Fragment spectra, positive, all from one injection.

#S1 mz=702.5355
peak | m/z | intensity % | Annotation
1 | 79.0540 | 5 | C6H7+
2 | 87.0434 | 11 | C4H7O2+
3 | 89.0595 | 64 | C4H9O2+
4 | 90.0634 | 5 | 
5 | 91.0740 | 5 | 
6 | 99.1163 | 5 | C7H15+
7 | 113.0583 | 3 | 
8 | 115.0734 | 4 | 
9 | 117.0882 | 5 | 
10 | 133.0849 | 54 | C6H13O3+
11 | 175.0970 | 8 | C8H15O4+
12 | 177.1114 | 22 | C8H17O4+
13 | 191.1153 | 3 | 
14 | 221.1348 | 8 | 
15 | 223.1043 | 3 | 
16 | 253.1555 | 4 | 
17 | 280.1631 | 3 | 
18 | 309.1927 | 3 | 
19 | 311.2552 | 7 | 
20 | 329.2022 | 4 | 
21 | 353.2112 | 5 | C23H29O3+
22 | 383.2878 | 3 | 
23 | 428.1831 | 5 | 
24 | 503.3052 | 100 | C22H47O12+
25 | 504.3077 | 28 | 
26 | 685.4994 | 3 | 
27 | 686.5174 | 4 | 
28 | 702.5332 | 64 | precursor
Ion formula probably C35H76NO12+. tR 308 s.
Candidates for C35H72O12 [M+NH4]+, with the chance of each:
CCCCCCCCCCCCCOCCOCCOCCOCCOCCOCCOCCOCCOCCOCCOCCO: 26%
CCCCCCCCCCCC(C)OCCOCCOCCOCCOCCOCCOCCOCCOCCOCCOCCO (in silico): 4%
none of these: 70%

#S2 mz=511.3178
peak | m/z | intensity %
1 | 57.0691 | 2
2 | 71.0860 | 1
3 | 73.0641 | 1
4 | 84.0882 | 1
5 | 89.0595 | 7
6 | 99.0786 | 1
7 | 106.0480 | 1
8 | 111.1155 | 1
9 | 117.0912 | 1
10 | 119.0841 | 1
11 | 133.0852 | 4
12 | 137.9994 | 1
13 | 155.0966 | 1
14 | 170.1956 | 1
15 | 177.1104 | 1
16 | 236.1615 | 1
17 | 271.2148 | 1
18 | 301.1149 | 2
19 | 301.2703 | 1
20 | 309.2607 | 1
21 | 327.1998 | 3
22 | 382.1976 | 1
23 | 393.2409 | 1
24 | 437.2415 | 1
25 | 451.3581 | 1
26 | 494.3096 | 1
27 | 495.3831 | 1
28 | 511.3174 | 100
Fragments with one fitting formula: 117.0912 C6H13O2+, 89.0595 C4H9O2+, 71.0860 C5H11+, 57.0691 C4H9+. Possible markers: 89.0595 (polyethylene glycol unit). tR 307 s.

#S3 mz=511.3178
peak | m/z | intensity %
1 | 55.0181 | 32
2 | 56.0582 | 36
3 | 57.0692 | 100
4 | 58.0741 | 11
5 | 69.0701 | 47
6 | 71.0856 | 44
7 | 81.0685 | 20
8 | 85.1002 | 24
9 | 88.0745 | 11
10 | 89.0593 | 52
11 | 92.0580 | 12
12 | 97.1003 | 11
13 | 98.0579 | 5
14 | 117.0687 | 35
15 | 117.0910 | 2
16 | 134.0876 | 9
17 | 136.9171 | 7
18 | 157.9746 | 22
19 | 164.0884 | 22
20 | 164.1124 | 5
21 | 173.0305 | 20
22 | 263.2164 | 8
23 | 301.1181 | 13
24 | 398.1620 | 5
Fragments with one fitting formula: 97.1003 C7H13+, 89.0593 C4H9O2+, 71.0856 C5H11+, 69.0701 C5H9+, 57.0692 C4H9+, 55.0181 C3H3O+. Possible markers: 89.0593 (polyethylene glycol unit). tR 308 s.

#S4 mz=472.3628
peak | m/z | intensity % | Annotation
1 | 57.0693 | 100 | C4H9+
2 | 58.0374 | 12 | 
3 | 71.0846 | 44 | C5H11+
4 | 77.0398 | 23 | 
5 | 77.0619 | 1 | 
6 | 86.0999 | 9 | 
7 | 89.0592 | 15 | 
8 | 90.9760 | 13 | 
9 | 91.0535 | 30 | C7H7+
10 | 95.0869 | 13 | 
11 | 105.0687 | 8 | 
12 | 109.0998 | 12 | 
13 | 110.0955 | 5 | 
14 | 121.0639 | 47 | C8H9O+
15 | 122.0814 | 23 | 
16 | 122.1101 | 1 | 
17 | 161.0954 | 12 | C11H13O+
18 | 172.9951 | 2 | 
19 | 208.0893 | 9 | 
20 | 223.1342 | 6 | 
21 | 240.2263 | 2 | 
22 | 276.1755 | 3 | 
23 | 293.1291 | 3 | 
24 | 351.1948 | 9 | 
Ion formula probably C26H50NO6+. A better scan would help confirm this. tR 306 s.

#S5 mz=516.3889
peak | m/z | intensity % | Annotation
1 | 55.0548 | 11 | C4H7+
2 | 57.0695 | 98 | C4H9+
3 | 69.0710 | 18 | 
4 | 71.0856 | 79 | C5H11+
5 | 73.0660 | 18 | 
6 | 77.0390 | 16 | C6H5+
7 | 78.0408 | 14 | 
8 | 85.0294 | 18 | 
9 | 85.1006 | 100 | C6H13+
10 | 89.0594 | 77 | 
11 | 90.0624 | 26 | 
12 | 109.0630 | 15 | 
13 | 110.0599 | 12 | 
14 | 119.0830 | 14 | 
15 | 121.0653 | 40 | C8H9O+
16 | 133.0847 | 19 | 
17 | 140.9126 | 17 | 
18 | 145.0995 | 11 | 
19 | 147.0807 | 10 | C10H11O+
20 | 149.0943 | 26 | 
21 | 165.0892 | 11 | 
22 | 177.1107 | 23 | 
23 | 181.0814 | 15 | 
24 | 226.1869 | 9 | 
25 | 326.2126 | 12 | 
26 | 379.2356 | 10 | 
27 | 389.7692 | 11 | 
28 | 453.1739 | 17 | 
Tentatively CCCCCCCCCCc1ccc(OCCOCCOCCOCCOCCOCCO)cc1 or a related isomer (C28H50O7, [M+NH4]+). A better scan would help confirm this. tR 310 s.
Candidates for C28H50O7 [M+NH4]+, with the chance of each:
CCCCCCCCCCc1ccc(OCCOCCOCCOCCOCCOCCO)cc1: 27%
CCCCCCCC(C)(C)c1ccc(OCCOCCOCCOCCOCCOCCO)cc1 (in silico): 3%
none of these: 70%

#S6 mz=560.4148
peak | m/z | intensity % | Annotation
1 | 57.0700 | 48 | C4H9+
2 | 71.0853 | 25 | C5H11+
3 | 74.0678 | 11 | 
4 | 85.1013 | 35 | C6H13+
5 | 87.0440 | 18 | C4H7O2+
6 | 89.0596 | 100 | 
7 | 90.0627 | 11 | 
8 | 95.0872 | 9 | 
9 | 99.1170 | 13 | C7H15+
10 | 103.0372 | 16 | 
11 | 121.0638 | 33 | C8H9O+
12 | 133.0853 | 19 | 
13 | 135.1167 | 7 | C10H15+
14 | 136.9292 | 10 | 
15 | 157.0462 | 8 | 
16 | 163.1477 | 11 | C12H19+
17 | 184.1191 | 11 | 
18 | 197.1197 | 7 | 
19 | 210.1416 | 10 | 
20 | 220.0719 | 7 | 
21 | 224.0952 | 9 | 
22 | 226.1096 | 10 | 
23 | 261.2220 | 16 | C18H29O+
24 | 305.2438 | 11 | 
25 | 335.2247 | 8 | 
26 | 415.2454 | 8 | 
27 | 431.2673 | 15 | 
28 | 471.2092 | 7 | 
Ion formula probably C30H58NO8+. A better scan would help confirm this. tR 305 s.

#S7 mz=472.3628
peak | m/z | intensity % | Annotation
1 | 55.0546 | 21 | C4H7+
2 | 57.0700 | 48 | C4H9+
3 | 62.9798 | 13 | 
4 | 69.0329 | 9 | C4H5O+
5 | 69.0708 | 6 | C5H9+
6 | 71.0853 | 32 | C5H11+
7 | 73.0632 | 5 | 
8 | 83.0870 | 4 | 
9 | 85.1002 | 43 | C6H13+
10 | 86.1038 | 10 | 
11 | 89.0597 | 100 | 
12 | 91.0517 | 12 | 
13 | 93.0699 | 26 | C7H9+
14 | 95.0847 | 8 | C7H11+
15 | 105.0708 | 5 | C8H9+
16 | 112.0924 | 12 | 
17 | 114.0910 | 4 | 
18 | 119.0471 | 8 | 
19 | 121.0653 | 52 | C8H9O+
20 | 122.0650 | 6 | 
21 | 129.0539 | 12 | C6H9O3+
22 | 135.0776 | 15 | 
23 | 160.1131 | 7 | 
24 | 165.1602 | 5 | 
25 | 218.9796 | 6 | 
26 | 269.1297 | 6 | 
27 | 326.1626 | 6 | 
28 | 393.7266 | 6 | 
Ion formula probably C26H50NO6+. tR 312 s.
Candidates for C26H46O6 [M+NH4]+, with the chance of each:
1,2-bis[2-(2-hexoxyethoxy)ethoxy]benzene, CCCCCCOCCOCCOc1ccccc1OCCOCCOCCCCCC: 10%
none of these: 90%

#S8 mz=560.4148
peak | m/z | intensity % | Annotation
1 | 55.0532 | 21 | C4H7+
2 | 57.0701 | 100 | C4H9+
3 | 61.0101 | 15 | 
4 | 69.0684 | 20 | 
5 | 71.0863 | 16 | C5H11+
6 | 73.0279 | 11 | C3H5O2+
7 | 81.0688 | 13 | 
8 | 85.1004 | 17 | C6H13+
9 | 89.0597 | 23 | 
10 | 90.0635 | 11 | 
11 | 91.0532 | 35 | C7H7+
12 | 93.0326 | 14 | C6H5O+
13 | 101.0441 | 9 | 
14 | 103.0202 | 11 | 
15 | 103.0515 | 23 | 
16 | 104.0232 | 15 | 
17 | 107.0468 | 12 | 
18 | 107.0836 | 19 | 
19 | 117.0687 | 10 | 
20 | 135.0789 | 14 | 
21 | 136.9306 | 17 | 
22 | 142.9371 | 8 | 
23 | 163.1129 | 8 | 
24 | 176.1122 | 10 | 
25 | 207.1135 | 19 | 
26 | 262.2257 | 12 | 
27 | 290.1115 | 12 | 
28 | 371.2574 | 9 | 
Ion formula probably C30H58NO8+. A better scan would help confirm this. tR 311 s.

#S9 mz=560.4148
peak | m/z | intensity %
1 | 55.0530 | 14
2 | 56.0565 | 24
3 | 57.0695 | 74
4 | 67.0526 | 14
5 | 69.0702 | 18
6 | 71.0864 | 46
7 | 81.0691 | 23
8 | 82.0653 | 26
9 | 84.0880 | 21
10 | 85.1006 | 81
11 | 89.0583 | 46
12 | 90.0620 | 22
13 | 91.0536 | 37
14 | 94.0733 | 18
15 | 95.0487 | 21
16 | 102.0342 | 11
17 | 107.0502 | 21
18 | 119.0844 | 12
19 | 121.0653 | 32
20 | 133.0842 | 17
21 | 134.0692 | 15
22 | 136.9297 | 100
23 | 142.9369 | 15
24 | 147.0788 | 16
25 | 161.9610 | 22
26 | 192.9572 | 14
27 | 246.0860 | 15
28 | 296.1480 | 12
Ion formula probably C30H58NO8+. A better scan would help confirm this. tR 305 s.

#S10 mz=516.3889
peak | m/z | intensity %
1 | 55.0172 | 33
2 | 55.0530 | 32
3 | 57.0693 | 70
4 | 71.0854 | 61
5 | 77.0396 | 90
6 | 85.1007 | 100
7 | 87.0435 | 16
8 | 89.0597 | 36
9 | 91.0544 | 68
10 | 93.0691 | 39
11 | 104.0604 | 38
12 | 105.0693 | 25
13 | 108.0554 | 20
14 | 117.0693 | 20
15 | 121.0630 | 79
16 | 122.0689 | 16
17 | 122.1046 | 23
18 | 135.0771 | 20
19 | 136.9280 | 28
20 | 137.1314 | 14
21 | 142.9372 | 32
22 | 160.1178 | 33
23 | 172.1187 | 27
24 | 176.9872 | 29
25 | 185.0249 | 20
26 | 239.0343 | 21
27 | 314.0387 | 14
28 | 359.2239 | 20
Composition C28H54NO7+; not identified further. A better scan would help confirm this. tR 310 s.

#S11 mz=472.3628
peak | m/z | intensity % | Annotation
1 | 71.0853 | 61 | C5H11+
2 | 85.1008 | 78 | C6H13+
3 | 89.0594 | 100 | 
4 | 109.1043 | 17 | 
5 | 121.0638 | 21 | C8H9O+
6 | 122.0674 | 17 | 
7 | 124.0774 | 20 | 
8 | 133.0855 | 77 | 
9 | 135.0414 | 27 | 
10 | 137.0546 | 27 | 
11 | 139.0749 | 26 | C8H11O2+
12 | 147.0795 | 22 | C10H11O+
13 | 165.0906 | 21 | C10H13O2+
14 | 166.0949 | 15 | 
15 | 167.1044 | 12 | 
16 | 193.0835 | 16 | 
17 | 209.1179 | 36 | C12H17O3+
18 | 246.1016 | 26 | 
19 | 261.2207 | 30 | 
20 | 305.2473 | 57 | 
21 | 315.1794 | 96 | C16H27O6+
22 | 316.1806 | 37 | 
23 | 317.1822 | 15 | 
24 | 344.8546 | 14 | 
25 | 377.2876 | 16 | C20H41O6+ (C6H9N lost)
26 | 425.1668 | 18 | 
27 | 445.1248 | 17 | 
28 | 455.3364 | 16 | C26H47O6+ (NH3 lost)
Ion formula probably C26H50NO6+. tR 306 s.

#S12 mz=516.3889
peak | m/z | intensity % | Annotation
1 | 57.0706 | 100 | C4H9+
2 | 65.0386 | 11 | C5H5+
3 | 69.0686 | 18 | 
4 | 71.0844 | 39 | 
5 | 77.0365 | 17 | 
6 | 78.0402 | 8 | 
7 | 85.0650 | 12 | C5H9O+
8 | 85.1005 | 50 | C6H13+
9 | 86.1034 | 11 | 
10 | 89.0588 | 71 | 
11 | 90.0459 | 8 | 
12 | 91.0539 | 70 | C7H7+
13 | 103.0551 | 17 | C8H7+
14 | 104.0626 | 10 | 
15 | 105.0699 | 14 | C8H9+
16 | 107.0480 | 15 | 
17 | 109.0615 | 13 | 
18 | 121.0644 | 19 | C8H9O+
19 | 131.0504 | 7 | 
20 | 131.0847 | 11 | C10H11+
21 | 132.0912 | 23 | 
22 | 163.1078 | 15 | 
23 | 175.1111 | 11 | C12H15O+
24 | 181.0995 | 11 | 
25 | 195.0236 | 9 | 
26 | 198.9045 | 7 | 
27 | 261.2199 | 17 | C18H29O+
28 | 290.1979 | 9 | 
Tentatively CCCCCCCCCCc1ccc(OCCOCCOCCOCCOCCOCCO)cc1 or a related isomer (C28H50O7, [M+NH4]+). A better scan would help confirm this. tR 307 s.
Candidates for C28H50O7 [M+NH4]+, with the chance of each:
CCCCCCCCCCc1ccc(OCCOCCOCCOCCOCCOCCO)cc1: 27%
CCCCCCCC(C)(C)c1ccc(OCCOCCOCCOCCOCCOCCO)cc1 (in silico): 3%
none of these: 70%

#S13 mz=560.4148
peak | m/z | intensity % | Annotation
1 | 55.0527 | 7 | 
2 | 57.0695 | 58 | C4H9+
3 | 59.0490 | 10 | C3H7O+
4 | 60.0438 | 11 | C2H6NO+
5 | 76.0283 | 12 | 
6 | 85.1004 | 16 | C6H13+
7 | 87.0429 | 10 | 
8 | 89.0600 | 100 | 
9 | 91.0527 | 13 | 
10 | 104.0204 | 8 | 
11 | 109.0626 | 10 | 
12 | 119.0475 | 19 | 
13 | 121.0639 | 22 | C8H9O+
14 | 122.0945 | 11 | 
15 | 133.0847 | 33 | 
16 | 135.0799 | 21 | C9H11O+
17 | 135.1163 | 14 | C10H15+
18 | 136.9305 | 14 | 
19 | 147.0474 | 8 | 
20 | 147.0806 | 11 | C10H11O+
21 | 163.1124 | 9 | C11H15O+
22 | 191.1082 | 8 | 
23 | 221.0048 | 8 | 
24 | 235.1480 | 8 | C18H19+
25 | 249.1101 | 8 | 
26 | 269.1164 | 8 | C17H17O3+
27 | 380.2431 | 8 | 
28 | 471.2222 | 8 | 
Ion formula probably C30H58NO8+. A better scan would help confirm this. tR 311 s.
Candidates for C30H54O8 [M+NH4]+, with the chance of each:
CCCCCCCCCCOCCOCCOCCOCCOCCOCCOCCOc1ccccc1: 7%
CCC(C)OCCOCCOCCOCCOCCOCCOCCCCCCCCOc1ccccc1: 4%
none of these: 89%

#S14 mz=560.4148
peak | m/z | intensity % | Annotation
1 | 57.0697 | 12 | C4H9+
2 | 71.0846 | 31 | C5H11+
3 | 89.0590 | 100 | 
4 | 99.1149 | 8 | 
5 | 100.0737 | 8 | 
6 | 121.0654 | 9 | C8H9O+
7 | 133.0851 | 36 | 
8 | 134.0889 | 9 | 
9 | 147.0797 | 12 | C10H11O+
10 | 165.0884 | 14 | 
11 | 166.0949 | 10 | 
12 | 177.1107 | 26 | 
13 | 178.1194 | 9 | 
14 | 183.1028 | 8 | 
15 | 209.1173 | 15 | C12H17O3+
16 | 221.1501 | 8 | 
17 | 261.2198 | 14 | C18H29O+
18 | 305.2426 | 38 | 
19 | 349.2714 | 13 | 
20 | 353.3044 | 12 | C22H41O3+
21 | 403.2321 | 44 | C20H35O8+
22 | 467.1327 | 10 | 
23 | 482.2616 | 8 | 
24 | 493.1850 | 9 | 
25 | 499.3624 | 11 | C28H51O7+ (C2H7NO lost)
26 | 543.3898 | 29 | C30H55O8+ (NH3 lost)
27 | 544.3901 | 27 | 
28 | 560.4165 | 10 | precursor
Ion formula probably C30H58NO8+. tR 305 s.

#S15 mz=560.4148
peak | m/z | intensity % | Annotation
1 | 71.0857 | 52 | C5H11+
2 | 85.0999 | 10 | 
3 | 87.0425 | 18 | 
4 | 89.0594 | 100 | 
5 | 90.0604 | 24 | 
6 | 95.0498 | 14 | C6H7O+
7 | 103.0368 | 10 | 
8 | 121.0643 | 47 | C8H9O+
9 | 131.0887 | 12 | 
10 | 133.0854 | 91 | 
11 | 148.0826 | 18 | 
12 | 167.1043 | 10 | 
13 | 177.1105 | 34 | 
14 | 209.1172 | 22 | C12H17O3+
15 | 221.1386 | 35 | 
16 | 257.1883 | 10 | 
17 | 279.1536 | 10 | 
18 | 306.2468 | 20 | 
19 | 331.2589 | 10 | 
20 | 347.1817 | 14 | 
21 | 349.2710 | 26 | 
22 | 392.2914 | 17 | 
23 | 403.2296 | 40 | 
24 | 471.2169 | 15 | 
25 | 507.2332 | 9 | 
26 | 543.3878 | 58 | C30H55O8+ (NH3 lost)
27 | 544.4746 | 10 | 
28 | 560.4117 | 27 | precursor
Ion formula probably C30H58NO8+. tR 311 s.

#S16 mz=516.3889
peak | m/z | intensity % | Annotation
1 | 57.0705 | 15 | C4H9+
2 | 71.0845 | 7 | 
3 | 85.1005 | 35 | C6H13+
4 | 88.0468 | 6 | 
5 | 89.0596 | 77 | 
6 | 121.0628 | 27 | 
7 | 133.0855 | 100 | 
8 | 165.0901 | 29 | C10H13O2+
9 | 166.0912 | 9 | 
10 | 177.1108 | 38 | 
11 | 195.1231 | 10 | C8H19O5+
12 | 209.1210 | 10 | 
13 | 210.0903 | 8 | C14H12NO+
14 | 227.1241 | 6 | 
15 | 251.1857 | 9 | C12H27O5+
16 | 253.1398 | 9 | 
17 | 255.1586 | 9 | C14H23O4+
18 | 261.2206 | 8 | C18H29O+
19 | 272.0789 | 7 | 
20 | 272.1463 | 10 | 
21 | 305.2477 | 30 | 
22 | 306.2495 | 21 | 
23 | 315.1760 | 7 | 
24 | 349.2719 | 8 | 
25 | 359.2067 | 56 | C18H31O7+
26 | 360.2074 | 50 | 
27 | 499.3629 | 31 | C28H51O7+ (NH3 lost)
28 | 500.3640 | 9 | 
Tentatively CCCCCCCCCCc1ccc(OCCOCCOCCOCCOCCOCCO)cc1 or a related isomer (C28H50O7, [M+NH4]+). tR 309 s.
Candidates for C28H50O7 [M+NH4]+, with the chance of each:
CCCCCCCCCCc1ccc(OCCOCCOCCOCCOCCOCCO)cc1: 30%
CCCCCCCC(C)(C)c1ccc(OCCOCCOCCOCCOCCOCCO)cc1 (in silico): 3%
none of these: 67%

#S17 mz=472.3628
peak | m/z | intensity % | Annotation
1 | 55.0526 | 20 | 
2 | 57.0702 | 64 | C4H9+
3 | 60.0562 | 22 | 
4 | 71.0846 | 26 | C5H11+
5 | 85.1009 | 54 | C6H13+
6 | 89.0598 | 100 | 
7 | 90.0622 | 13 | 
8 | 93.0685 | 35 | 
9 | 95.0848 | 14 | C7H11+
10 | 105.0684 | 17 | 
11 | 107.0843 | 21 | 
12 | 121.0651 | 44 | C8H9O+
13 | 122.0673 | 20 | 
14 | 128.0686 | 17 | 
15 | 135.1166 | 19 | C10H15+
16 | 136.9185 | 21 | 
17 | 145.1017 | 15 | C11H13+
18 | 175.0948 | 17 | 
19 | 192.0882 | 13 | 
20 | 192.1023 | 13 | C11H14NO2+
21 | 217.1920 | 16 | 
22 | 243.1165 | 15 | 
23 | 251.0440 | 18 | 
24 | 263.1206 | 15 | 
25 | 279.0516 | 12 | 
26 | 281.1654 | 21 | 
27 | 333.1666 | 14 | 
28 | 364.1918 | 12 | 
Ion formula probably C26H50NO6+. tR 306 s.
Candidates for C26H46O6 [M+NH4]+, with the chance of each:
1,2-bis[2-(2-hexoxyethoxy)ethoxy]benzene, CCCCCCOCCOCCOc1ccccc1OCCOCCOCCCCCC: 14%
1,3-bis[2-(2-hexoxyethoxy)ethoxy]benzene, CCCCCCOCCOCCOc1cccc(OCCOCCOCCCCCC)c1: 5%
none of these: 81%

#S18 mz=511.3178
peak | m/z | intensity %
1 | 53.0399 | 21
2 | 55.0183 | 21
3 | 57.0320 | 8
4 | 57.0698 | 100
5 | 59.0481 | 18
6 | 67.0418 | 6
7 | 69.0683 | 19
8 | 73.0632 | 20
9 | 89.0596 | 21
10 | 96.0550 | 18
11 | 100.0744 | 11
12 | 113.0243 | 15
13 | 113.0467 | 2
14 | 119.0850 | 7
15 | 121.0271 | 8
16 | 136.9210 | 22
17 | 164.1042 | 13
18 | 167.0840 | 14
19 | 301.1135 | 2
Fragments with one fitting formula: 119.0850 C9H11+, 96.0550 C4H6N3+, 89.0596 C4H9O2+, 57.0698 C4H9+, 55.0183 C3H3O+. Possible markers: 89.0596 (polyethylene glycol unit). tR 307 s.

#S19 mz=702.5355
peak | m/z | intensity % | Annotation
1 | 87.0444 | 12 | C4H7O2+
2 | 89.0594 | 63 | C4H9O2+
3 | 117.0915 | 3 | 
4 | 131.0688 | 5 | 
5 | 133.0853 | 100 | C6H13O3+
6 | 135.1004 | 4 | 
7 | 175.0988 | 3 | 
8 | 177.1117 | 38 | C8H17O4+
9 | 178.1163 | 3 | 
10 | 179.1168 | 7 | 
11 | 220.1249 | 5 | 
12 | 221.1381 | 11 | C10H21O5+
13 | 222.1400 | 4 | 
14 | 229.8078 | 4 | 
15 | 265.1626 | 8 | 
16 | 267.1766 | 5 | 
17 | 270.1183 | 4 | C9H20NO8+
18 | 274.1793 | 3 | 
19 | 295.6910 | 4 | 
20 | 297.1251 | 3 | 
21 | 310.1927 | 7 | 
22 | 459.2844 | 8 | 
23 | 503.3062 | 81 | C22H47O12+
24 | 504.3119 | 20 | 
25 | 505.3126 | 5 | 
26 | 686.5115 | 3 | 
27 | 687.5080 | 4 | 
28 | 702.5356 | 72 | precursor
Ion formula probably C35H76NO12+. A better scan would help confirm this. tR 305 s.
Candidates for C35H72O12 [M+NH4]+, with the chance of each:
CCCCCCCCCCCCCOCCOCCOCCOCCOCCOCCOCCOCCOCCOCCOCCO: 11%
none of these: 89%

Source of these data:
Sample origin: Tunicata
Instrument: 6545 Q-TOF LC/MS
Preparation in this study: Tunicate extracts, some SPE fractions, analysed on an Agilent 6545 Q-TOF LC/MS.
Method: Agilent 6545 Q-TOF LC/MS
Material: tunicate
Project: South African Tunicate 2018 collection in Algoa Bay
